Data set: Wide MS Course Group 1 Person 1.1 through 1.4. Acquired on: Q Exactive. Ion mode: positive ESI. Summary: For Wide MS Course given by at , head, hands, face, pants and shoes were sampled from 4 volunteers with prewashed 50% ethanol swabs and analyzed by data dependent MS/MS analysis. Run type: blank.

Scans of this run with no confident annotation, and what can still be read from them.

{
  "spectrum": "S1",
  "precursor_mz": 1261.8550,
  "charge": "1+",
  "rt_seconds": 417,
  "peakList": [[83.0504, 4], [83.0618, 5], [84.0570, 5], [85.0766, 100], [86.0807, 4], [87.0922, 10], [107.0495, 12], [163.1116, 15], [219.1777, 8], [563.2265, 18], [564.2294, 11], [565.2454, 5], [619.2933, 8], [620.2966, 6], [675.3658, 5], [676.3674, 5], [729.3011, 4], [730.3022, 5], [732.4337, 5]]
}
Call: Fragments with one fitting formula: 107.0495 C7H7O+, 87.0922 C4H11N2+, 85.0766 C4H9N2+. No formula scored well. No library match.

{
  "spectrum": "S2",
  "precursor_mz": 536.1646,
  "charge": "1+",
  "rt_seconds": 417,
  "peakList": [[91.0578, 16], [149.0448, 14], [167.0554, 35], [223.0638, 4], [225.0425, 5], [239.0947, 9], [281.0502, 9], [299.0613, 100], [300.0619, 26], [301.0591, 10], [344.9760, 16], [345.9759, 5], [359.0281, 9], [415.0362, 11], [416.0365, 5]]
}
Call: Likely siloxane background ion.

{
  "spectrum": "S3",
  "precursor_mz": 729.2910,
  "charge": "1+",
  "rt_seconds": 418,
  "peakList": [[83.0497, 21, "C5H7O+"], [107.0495, 100, "C7H7O+"], [108.0540, 8], [121.0665, 6], [149.0616, 11], [159.0824, 7], [163.1116, 38, "C11H15O+"], [415.1830, 5, "C16H31O12+"], [563.2274, 34, "C32H35O9+ loss of C9H10O3"], [564.2315, 16]]
}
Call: Tentatively O=C(CCc1ccc(O)cc1)OCC(COC(=O)CCc1ccc(O)cc1)(COC(=O)CCc1ccc(O)cc1)COC(=O)CCc1ccc(O)cc1 (C41H44O12, [M+H]+).
Ranked candidates for C41H44O12 [M+H]+: 0.65 O=C(CCc1ccc(O)cc1)OCC(COC(=O)CCc1ccc(O)cc1)(COC(=O)CCc1ccc(O)cc1)COC(=O)CCc1ccc(O)cc1; 0.35 none of these

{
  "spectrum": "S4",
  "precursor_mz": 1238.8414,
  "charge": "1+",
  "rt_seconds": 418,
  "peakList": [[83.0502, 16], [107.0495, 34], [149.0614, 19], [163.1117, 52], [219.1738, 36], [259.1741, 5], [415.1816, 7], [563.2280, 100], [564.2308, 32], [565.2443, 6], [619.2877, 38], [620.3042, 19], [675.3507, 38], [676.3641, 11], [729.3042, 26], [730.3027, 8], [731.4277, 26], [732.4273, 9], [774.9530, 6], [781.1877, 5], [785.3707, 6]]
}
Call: Tentative composition C63H113N11NaO12+. Some main peaks are unassigned, so the spectrum may be mixed.

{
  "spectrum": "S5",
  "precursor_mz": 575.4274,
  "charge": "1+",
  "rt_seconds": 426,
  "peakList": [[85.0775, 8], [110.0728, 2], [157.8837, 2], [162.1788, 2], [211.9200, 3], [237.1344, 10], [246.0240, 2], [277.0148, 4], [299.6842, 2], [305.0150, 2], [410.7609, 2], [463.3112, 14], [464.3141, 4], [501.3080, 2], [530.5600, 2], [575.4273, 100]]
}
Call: The ion is C33H60NaO6+. This ion alone may not settle the call.

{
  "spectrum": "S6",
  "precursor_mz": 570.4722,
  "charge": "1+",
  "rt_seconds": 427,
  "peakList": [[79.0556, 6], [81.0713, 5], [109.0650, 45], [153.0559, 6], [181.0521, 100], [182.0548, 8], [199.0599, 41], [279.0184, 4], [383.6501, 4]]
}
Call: Ion C33H64NO6+, likely [M+NH4]+ of C33H60O6; structure open.

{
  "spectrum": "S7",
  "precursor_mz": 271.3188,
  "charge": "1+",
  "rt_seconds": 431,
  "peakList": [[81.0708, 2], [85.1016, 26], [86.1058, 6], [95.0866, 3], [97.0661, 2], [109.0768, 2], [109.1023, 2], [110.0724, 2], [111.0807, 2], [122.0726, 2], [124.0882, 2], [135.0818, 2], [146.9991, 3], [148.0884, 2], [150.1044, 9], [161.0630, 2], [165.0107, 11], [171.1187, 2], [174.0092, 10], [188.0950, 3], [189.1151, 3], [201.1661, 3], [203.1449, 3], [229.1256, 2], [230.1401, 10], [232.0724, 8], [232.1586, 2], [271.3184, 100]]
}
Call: No formula scored well. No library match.

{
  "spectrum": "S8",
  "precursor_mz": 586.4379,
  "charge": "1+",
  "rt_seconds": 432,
  "peakList": [[306.1249, 13, "C16H21NO3P+"], [362.1871, 26], [418.2498, 45, "C24H37NO3P+ loss of C12H24"], [419.2535, 13], [474.2505, 4], [474.3127, 100, "C28H45NO3P+ loss of C8H16"], [475.3152, 37], [530.3766, 44, "C32H53NO3P+ loss of C4H8"], [531.3823, 18], [586.4366, 20, "precursor"]]
}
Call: Ion C36H61NO3P+, likely [M+H]+ of C36H60NO3P; structure open.
Ranked candidates for C36H60NO3P [M+H]+: 0.11 CCCCN(CCCC)P(=O)(Oc1ccc(C(C)(C)C)cc1C(C)(C)C)Oc1ccc(C(C)(C)C)cc1C(C)(C)C (in silico); 0.03 CC(C)(C)c1cc(C(C)(C)C)c(OP(N)(=O)Oc2c(C(C)(C)C)cc(C(C)(C)C)cc2C(C)(C)C)c(C(C)(C)C)c1 (in silico); 0.86 none of these

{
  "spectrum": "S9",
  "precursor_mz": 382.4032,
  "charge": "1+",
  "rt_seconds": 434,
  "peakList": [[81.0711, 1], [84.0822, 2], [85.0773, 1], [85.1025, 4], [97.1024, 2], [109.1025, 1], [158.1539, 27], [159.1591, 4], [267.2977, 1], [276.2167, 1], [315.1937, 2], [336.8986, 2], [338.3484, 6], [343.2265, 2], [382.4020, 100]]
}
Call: Candidate ion formulas, none certain: C25H52NO+ (23% of fragment height). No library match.

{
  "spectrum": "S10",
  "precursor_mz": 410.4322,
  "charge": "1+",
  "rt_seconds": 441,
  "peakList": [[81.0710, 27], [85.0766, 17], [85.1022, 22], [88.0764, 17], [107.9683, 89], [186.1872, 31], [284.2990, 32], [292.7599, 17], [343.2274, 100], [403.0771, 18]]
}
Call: Fragments with one fitting formula: 88.0764 C4H10NO+, 85.0766 C4H9N2+. No formula scored well. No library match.

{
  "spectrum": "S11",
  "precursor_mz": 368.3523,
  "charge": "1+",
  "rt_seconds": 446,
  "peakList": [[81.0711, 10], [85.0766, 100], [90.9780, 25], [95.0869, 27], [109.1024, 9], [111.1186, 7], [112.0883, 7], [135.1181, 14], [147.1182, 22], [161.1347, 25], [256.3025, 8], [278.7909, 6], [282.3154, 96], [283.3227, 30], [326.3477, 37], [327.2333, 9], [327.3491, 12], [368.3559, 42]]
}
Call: Tentative composition C23H46NO2+. This ion alone may not settle the call.

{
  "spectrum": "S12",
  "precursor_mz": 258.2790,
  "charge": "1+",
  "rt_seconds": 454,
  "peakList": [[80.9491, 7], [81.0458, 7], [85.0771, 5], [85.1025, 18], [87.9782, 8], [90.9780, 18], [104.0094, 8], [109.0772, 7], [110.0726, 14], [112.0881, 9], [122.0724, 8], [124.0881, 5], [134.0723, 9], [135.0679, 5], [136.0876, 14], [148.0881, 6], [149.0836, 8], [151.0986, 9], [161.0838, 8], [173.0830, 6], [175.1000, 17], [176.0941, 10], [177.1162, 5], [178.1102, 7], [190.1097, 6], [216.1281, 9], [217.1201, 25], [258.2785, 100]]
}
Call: Tentative composition C16H36NO+. This spectrum alone may not be enough to confirm it.

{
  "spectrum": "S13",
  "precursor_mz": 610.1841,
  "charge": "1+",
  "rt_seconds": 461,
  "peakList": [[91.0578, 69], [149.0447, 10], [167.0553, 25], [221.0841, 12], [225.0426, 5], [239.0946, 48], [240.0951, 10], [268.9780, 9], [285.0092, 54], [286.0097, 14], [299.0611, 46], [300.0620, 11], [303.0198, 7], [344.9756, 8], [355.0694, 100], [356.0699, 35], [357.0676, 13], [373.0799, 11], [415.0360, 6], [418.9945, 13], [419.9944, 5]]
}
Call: Likely siloxane background ion.

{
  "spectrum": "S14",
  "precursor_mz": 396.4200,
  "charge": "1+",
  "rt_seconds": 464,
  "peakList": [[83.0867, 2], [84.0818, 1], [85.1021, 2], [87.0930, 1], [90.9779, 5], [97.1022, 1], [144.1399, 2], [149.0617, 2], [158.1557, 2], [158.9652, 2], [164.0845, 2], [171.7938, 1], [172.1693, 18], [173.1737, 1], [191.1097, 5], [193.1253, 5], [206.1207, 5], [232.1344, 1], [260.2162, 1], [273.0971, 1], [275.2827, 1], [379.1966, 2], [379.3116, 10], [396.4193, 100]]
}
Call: [M+H]+ of C26H53NO; a weak lead is N-hexadecyldecanamide, CCCCCCCCCCCCCCCCNC(=O)CCCCCCCCC or something close to it.
